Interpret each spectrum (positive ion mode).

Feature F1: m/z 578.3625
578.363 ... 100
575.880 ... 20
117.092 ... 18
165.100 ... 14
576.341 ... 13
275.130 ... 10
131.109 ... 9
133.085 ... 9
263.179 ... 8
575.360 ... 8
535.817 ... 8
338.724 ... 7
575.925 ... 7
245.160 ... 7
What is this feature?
By mass alone: 131.109 C7H15O2+. Formula: undetermined. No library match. Retention 347 s.

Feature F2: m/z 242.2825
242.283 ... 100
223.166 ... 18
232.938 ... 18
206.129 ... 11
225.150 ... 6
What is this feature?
Ion formula probably C16H36N+. A better scan would help confirm this. Retention 361 s.

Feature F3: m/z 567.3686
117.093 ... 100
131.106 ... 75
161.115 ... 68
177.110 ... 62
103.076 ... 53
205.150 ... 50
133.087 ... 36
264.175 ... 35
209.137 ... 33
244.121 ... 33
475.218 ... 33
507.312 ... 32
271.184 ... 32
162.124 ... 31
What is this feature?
By mass alone: 117.093 C6H13O2+. Formula: undetermined. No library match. Retention 345 s.

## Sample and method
Species: Homo sapiens
Mass spectrometer: maXis
Preparation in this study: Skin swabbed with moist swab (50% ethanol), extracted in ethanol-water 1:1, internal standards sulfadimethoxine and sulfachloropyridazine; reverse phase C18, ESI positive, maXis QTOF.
Clinical group: healthy
Extract: ethanol-water 1:1
Method: C18 reverse phase, ESI positive, maXis
Material: facial skin swab
Study: Shiseido skin samples
Tags: skin, beauty products
